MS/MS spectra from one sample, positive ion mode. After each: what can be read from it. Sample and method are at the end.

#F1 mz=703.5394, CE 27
mz:184.072 rel:100 ann:C5H15NO4P+
What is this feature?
Tentatively the lipid SM 33:2;O3 (C38H75N2O7P, [M+H]+). Estimated probability 0.62. The spectrum may be mixed. Elutes at 656 s.

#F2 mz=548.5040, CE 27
mz:191.178 rel:3
mz:192.173 rel:31 ann:C13H22N+
mz:203.178 rel:4
mz:206.189 rel:40 ann:C14H24N+
mz:220.204 rel:100 ann:C15H26N+
mz:234.220 rel:20 ann:C16H28N+
mz:530.489 rel:41 ann:C35H64NO2+
Best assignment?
Tentatively the lipid Cer 35:3;O2 (C35H65NO3, [M+H]+). Estimated probability 0.54. Elutes at 677 s.

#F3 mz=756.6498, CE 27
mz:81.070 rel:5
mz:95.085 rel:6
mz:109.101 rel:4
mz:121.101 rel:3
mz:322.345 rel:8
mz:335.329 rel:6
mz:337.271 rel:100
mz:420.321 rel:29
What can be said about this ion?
Fragments with one fitting formula: 95.085 C7H11+. Candidate ion formulas, none certain: C48H86NO5+ (100% of fragment height). The spectrum may be mixed. Elutes at 757 s.

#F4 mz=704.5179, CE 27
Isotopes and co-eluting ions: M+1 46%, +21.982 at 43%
mz:184.072 rel:100 ann:C5H15NO4P+
Annotation?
C38H75NO8P+; most likely C38H74NO8P as [M+H]+. No structure assigned. Likely class: Glycerophospholipids. Estimated probability 0.79. Elutes at 609 s.

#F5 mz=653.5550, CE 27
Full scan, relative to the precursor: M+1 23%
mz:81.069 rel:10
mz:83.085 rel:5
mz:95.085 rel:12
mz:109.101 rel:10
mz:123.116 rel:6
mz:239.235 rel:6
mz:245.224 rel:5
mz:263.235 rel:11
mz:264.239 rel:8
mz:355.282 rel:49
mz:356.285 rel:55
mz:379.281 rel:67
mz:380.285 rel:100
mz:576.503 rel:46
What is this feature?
The ion is C39H74NO6+. What was isolated is the M+1 isotope of that ion. Estimated probability 0.98. Elutes at 758 s.

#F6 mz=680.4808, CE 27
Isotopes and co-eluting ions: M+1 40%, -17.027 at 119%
mz:380.285 rel:4
mz:381.288 rel:4
mz:439.200 rel:7 ann:C26H32O4P+
mz:495.262 rel:74 ann:C30H40O4P+
mz:512.243 rel:4
mz:551.325 rel:100 ann:C34H48O4P+
mz:607.387 rel:74 ann:C38H56O4P+
mz:663.449 rel:25 ann:C42H64O4P+
Annotation?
[M+NH4]+ of C42H63O4P; probably Tris(2,4-di-tert-butylphenyl)phosphate, CC(C)(C)c1ccc(OP(=O)(Oc2ccc(C(C)(C)C)cc2C(C)(C)C)Oc2ccc(C(C)(C)C)cc2C(C)(C)C)c(C(C)(C)C)c1 or a near isomer. Estimated probability 0.75. Elutes at 745 s.
Structure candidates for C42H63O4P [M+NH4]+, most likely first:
- Tris(2,4-di-tert-butylphenyl)phosphate, CC(C)(C)c1ccc(OP(=O)(Oc2ccc(C(C)(C)C)cc2C(C)(C)C)Oc2ccc(C(C)(C)C)cc2C(C)(C)C)c(C(C)(C)C)c1 35%
- tris(3,5-ditert-butylphenyl) phosphate, CC(C)(C)c1cc(OP(=O)(Oc2cc(C(C)(C)C)cc(C(C)(C)C)c2)Oc2cc(C(C)(C)C)cc(C(C)(C)C)c2)cc(C(C)(C)C)c1 4%
- something else 61%

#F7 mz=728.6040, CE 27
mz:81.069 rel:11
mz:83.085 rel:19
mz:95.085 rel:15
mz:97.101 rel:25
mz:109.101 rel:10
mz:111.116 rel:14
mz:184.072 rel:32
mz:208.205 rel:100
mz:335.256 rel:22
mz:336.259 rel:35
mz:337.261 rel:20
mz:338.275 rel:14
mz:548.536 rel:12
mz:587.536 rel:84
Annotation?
Fragments with one fitting formula: 111.116 C8H15+, 109.101 C8H13+, 97.101 C7H13+, 95.085 C7H11+, 83.085 C6H11+, 81.069 C6H9+. The spectrum may be mixed. Elutes at 692 s.

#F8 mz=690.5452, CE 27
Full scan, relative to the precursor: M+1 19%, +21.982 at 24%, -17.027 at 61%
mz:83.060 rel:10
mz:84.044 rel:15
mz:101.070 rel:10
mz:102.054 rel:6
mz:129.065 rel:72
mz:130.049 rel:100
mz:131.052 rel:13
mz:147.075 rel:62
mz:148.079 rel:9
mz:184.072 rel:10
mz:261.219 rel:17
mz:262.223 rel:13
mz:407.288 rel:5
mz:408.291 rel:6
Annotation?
C41H73N2O6+; most likely C41H72N2O6 as [M+H]+. No structure assigned. What was isolated is the M+1 isotope of that ion. Estimated probability 0.71. Elutes at 591 s.

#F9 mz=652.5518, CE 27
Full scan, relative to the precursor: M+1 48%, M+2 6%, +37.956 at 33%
mz:81.069 rel:9 ann:C6H9+
mz:95.085 rel:12 ann:C7H11+
mz:109.101 rel:10 ann:C8H13+
mz:121.101 rel:8 ann:C9H13+
mz:135.116 rel:9 ann:C10H15+
mz:227.126 rel:6 ann:C12H19O4+
mz:243.209 rel:7 ann:C18H27+
mz:261.220 rel:12 ann:C18H29O+
mz:279.230 rel:17 ann:C18H31O2+
mz:335.256 rel:6 ann:C21H35O3+
mz:337.271 rel:22 ann:C21H37O3+
mz:339.287 rel:100 ann:C21H39O3+
mz:353.266 rel:27 ann:C21H37O4+
mz:617.510 rel:30 ann:C39H69O5+
What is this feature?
Ion formula probably C39H74NO6+. Elutes at 650 s.

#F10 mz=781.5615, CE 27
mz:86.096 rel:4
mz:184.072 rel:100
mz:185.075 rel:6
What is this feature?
Likely the lipid PC 36:5 (C44H78NO8P, [M+H]+). What was isolated is the M+1 isotope of that ion. Estimated probability 0.72. Elutes at 630 s.

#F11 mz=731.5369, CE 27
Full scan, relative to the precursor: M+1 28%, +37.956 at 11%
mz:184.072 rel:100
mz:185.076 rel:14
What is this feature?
Ion formula probably C40H77NO8P+. What was isolated is the M+1 isotope of that ion. Estimated probability 0.90. Elutes at 612 s.

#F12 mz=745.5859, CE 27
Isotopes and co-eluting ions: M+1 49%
mz:184.072 rel:100 ann:C5H15NO4P+
mz:604.525 rel:7 ann:C38H70NO4+
Annotation?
C41H82N2O7P+; most likely C41H81N2O7P as [M+H]+. No structure assigned. Estimated probability 0.79. Elutes at 657 s.

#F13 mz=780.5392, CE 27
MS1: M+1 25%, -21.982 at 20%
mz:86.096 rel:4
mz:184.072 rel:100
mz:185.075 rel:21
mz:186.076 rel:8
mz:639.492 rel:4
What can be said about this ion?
Tentatively the lipid PC 36:6 (C44H76NO8P, [M+H]+). What was isolated is the M+2 isotope of that ion. Estimated probability 0.62. Elutes at 554 s.

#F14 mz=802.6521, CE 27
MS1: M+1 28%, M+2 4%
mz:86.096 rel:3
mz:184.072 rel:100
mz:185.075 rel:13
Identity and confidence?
Tentatively the lipid SM 39:3;O3 (C44H85N2O7P, [M+NH4]+). Estimated probability 0.60. Elutes at 763 s.

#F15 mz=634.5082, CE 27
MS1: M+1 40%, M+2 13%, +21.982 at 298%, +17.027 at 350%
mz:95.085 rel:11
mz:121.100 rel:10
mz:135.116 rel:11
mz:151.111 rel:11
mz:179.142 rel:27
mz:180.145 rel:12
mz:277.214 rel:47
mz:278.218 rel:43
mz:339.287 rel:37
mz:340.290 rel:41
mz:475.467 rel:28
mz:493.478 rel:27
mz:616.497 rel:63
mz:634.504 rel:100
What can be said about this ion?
Ion formula probably C39H69O6+. Elutes at 618 s.

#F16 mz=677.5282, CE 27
mz:184.072 rel:100 ann:C5H15NO4P+
mz:185.076 rel:30
mz:186.076 rel:13
mz:677.526 rel:6 ann:C36H74N2O7P+ (precursor)
Identity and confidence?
C36H74N2O7P+; most likely C36H70NO7P as [M+NH4]+. No structure assigned. Estimated probability 0.80. The spectrum may be mixed. Elutes at 592 s.

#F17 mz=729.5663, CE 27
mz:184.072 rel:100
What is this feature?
Ion formula probably C41H79NO7P+. What was isolated is the M+1 isotope of that ion. Estimated probability 0.82. The spectrum may be mixed. Elutes at 701 s.

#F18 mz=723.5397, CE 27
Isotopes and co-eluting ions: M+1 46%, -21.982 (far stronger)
mz:86.096 rel:11 ann:C5H12N+
mz:146.981 rel:8
mz:540.471 rel:100
mz:664.463 rel:54 ann:C36H68NNaO6P+
mz:723.539 rel:13 ann:C39H77N2NaO6P+ (precursor)
Which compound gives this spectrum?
Lipid SM 34:2;O2 (C39H77N2O6P, [M+Na]+); chains and positions are not fixed. A better scan would help confirm this. Estimated probability 0.91. Elutes at 644 s.

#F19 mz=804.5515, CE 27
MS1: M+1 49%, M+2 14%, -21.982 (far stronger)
mz:86.096 rel:13 ann:C5H12N+
mz:146.981 rel:50 ann:C2H5NaO4P+
mz:465.234 rel:4
mz:599.499 rel:20
mz:621.481 rel:100
mz:745.473 rel:26 ann:C41H71NaO8P+
mz:804.546 rel:15 ann:C44H80NNaO8P+ (precursor)
Identity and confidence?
C44H80NNaO8P+; most likely C44H80NO8P as [M+Na]+. No structure assigned. A better scan would help confirm this. Estimated probability 0.89. Elutes at 646 s.

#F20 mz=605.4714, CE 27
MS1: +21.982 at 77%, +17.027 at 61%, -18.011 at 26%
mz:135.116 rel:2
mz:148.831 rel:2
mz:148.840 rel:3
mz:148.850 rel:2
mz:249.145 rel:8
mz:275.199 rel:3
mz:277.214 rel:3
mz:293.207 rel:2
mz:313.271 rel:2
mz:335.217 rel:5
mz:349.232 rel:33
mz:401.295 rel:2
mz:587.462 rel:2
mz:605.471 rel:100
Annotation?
Candidate ion formulas, none certain: C32H65N2O8+ (73% of fragment height). Elutes at 585 s.

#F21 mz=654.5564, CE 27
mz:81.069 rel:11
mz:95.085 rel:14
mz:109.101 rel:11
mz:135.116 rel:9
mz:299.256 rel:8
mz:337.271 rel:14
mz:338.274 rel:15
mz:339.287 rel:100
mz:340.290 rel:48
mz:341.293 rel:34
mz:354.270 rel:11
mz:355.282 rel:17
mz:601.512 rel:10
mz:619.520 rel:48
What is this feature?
Ion formula probably C39H74NO6+. What was isolated is the M+2 isotope of that ion. Estimated probability 0.83. Elutes at 644 s.

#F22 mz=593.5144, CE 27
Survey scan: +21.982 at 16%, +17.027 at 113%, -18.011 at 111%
mz:81.069 rel:23 ann:C6H9+
mz:95.085 rel:33 ann:C7H11+
mz:109.101 rel:20 ann:C8H13+
mz:121.100 rel:12 ann:C9H13+
mz:123.116 rel:15 ann:C9H15+
mz:135.116 rel:9 ann:C10H15+
mz:137.132 rel:14 ann:C10H17+
mz:139.111 rel:11 ann:C9H15O+
mz:147.116 rel:9 ann:C11H15+
mz:173.131 rel:9 ann:C13H17+
mz:243.209 rel:16 ann:C18H27+
mz:261.220 rel:28 ann:C18H29O+
mz:279.230 rel:100 ann:C18H31O2+
mz:293.246 rel:22 ann:C19H33O2+
What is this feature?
C37H69O5+; most likely C37H68O5 as [M+H]+. No structure assigned. Likely class: Fatty Acyls. Estimated probability 0.85. Elutes at 658 s.

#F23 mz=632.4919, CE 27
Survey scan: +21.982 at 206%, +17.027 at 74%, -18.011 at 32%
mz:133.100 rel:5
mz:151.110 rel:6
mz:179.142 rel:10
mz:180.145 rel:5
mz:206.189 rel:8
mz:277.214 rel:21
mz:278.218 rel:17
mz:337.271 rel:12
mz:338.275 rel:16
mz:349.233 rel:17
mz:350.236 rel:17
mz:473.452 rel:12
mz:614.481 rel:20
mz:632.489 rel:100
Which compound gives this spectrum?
Ion formula probably C39H67O6+. Elutes at 579 s.

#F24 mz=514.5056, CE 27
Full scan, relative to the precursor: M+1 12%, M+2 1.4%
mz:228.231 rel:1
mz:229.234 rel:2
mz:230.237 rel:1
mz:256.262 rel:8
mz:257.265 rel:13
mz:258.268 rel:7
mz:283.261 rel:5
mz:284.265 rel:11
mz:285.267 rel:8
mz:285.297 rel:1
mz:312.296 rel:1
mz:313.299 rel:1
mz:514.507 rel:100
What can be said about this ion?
Ion formula probably C32H66NO3+. What was isolated is the M+2 isotope of that ion. Elutes at 588 s.

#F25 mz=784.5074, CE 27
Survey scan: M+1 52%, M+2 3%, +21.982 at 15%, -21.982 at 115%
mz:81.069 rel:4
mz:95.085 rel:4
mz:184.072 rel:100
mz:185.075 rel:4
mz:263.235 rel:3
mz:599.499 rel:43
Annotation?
Ion formula probably C40H76NNaO10P+. Another ion of the same compound would help confirm this. Estimated probability 0.80. Elutes at 573 s.

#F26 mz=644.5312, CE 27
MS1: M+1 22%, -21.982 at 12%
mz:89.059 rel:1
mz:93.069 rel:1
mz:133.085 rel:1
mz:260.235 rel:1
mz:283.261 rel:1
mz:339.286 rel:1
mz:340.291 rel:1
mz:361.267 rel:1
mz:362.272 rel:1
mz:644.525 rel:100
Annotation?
Ion formula probably C39H72NaO5+. Elutes at 766 s.

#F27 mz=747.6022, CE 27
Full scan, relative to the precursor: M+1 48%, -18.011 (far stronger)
mz:95.085 rel:5 ann:C7H11+
mz:109.101 rel:3
mz:184.072 rel:92 ann:C5H15NO4P+
mz:185.076 rel:3
mz:427.249 rel:4
mz:428.251 rel:5
mz:605.546 rel:7
mz:606.549 rel:100
What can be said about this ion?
Ion formula probably C41H84N2O7P+. Another ion of the same compound would help confirm this. Estimated probability 0.74. Elutes at 720 s.

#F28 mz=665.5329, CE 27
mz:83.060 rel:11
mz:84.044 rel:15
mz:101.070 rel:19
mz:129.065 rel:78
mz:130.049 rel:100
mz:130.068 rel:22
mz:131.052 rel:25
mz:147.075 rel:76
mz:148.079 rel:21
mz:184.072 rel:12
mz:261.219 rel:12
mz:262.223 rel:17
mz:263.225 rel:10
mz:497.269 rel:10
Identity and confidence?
Fragments with one fitting formula: 101.070 C4H9N2O+. Elutes at 585 s.

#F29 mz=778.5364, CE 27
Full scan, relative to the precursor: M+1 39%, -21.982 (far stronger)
mz:86.096 rel:15 ann:C5H12N+
mz:146.981 rel:60 ann:C2H5NaO4P+
mz:184.072 rel:5
mz:463.219 rel:3
mz:573.484 rel:24
mz:595.466 rel:100
mz:719.457 rel:29 ann:C39H69NaO8P+
mz:778.530 rel:19 ann:C42H78NNaO8P+ (precursor)
What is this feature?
Ion formula probably C42H78NNaO8P+. Estimated probability 0.51. Elutes at 647 s.

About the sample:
Sample origin: Helicoverpa armigera
Acquired on: Thermo Fusion Tribrid Orbitrap
Medium: artificial diet
Time: late response (48 h)
Material: whole larvae
Method: positive mode
Treatment: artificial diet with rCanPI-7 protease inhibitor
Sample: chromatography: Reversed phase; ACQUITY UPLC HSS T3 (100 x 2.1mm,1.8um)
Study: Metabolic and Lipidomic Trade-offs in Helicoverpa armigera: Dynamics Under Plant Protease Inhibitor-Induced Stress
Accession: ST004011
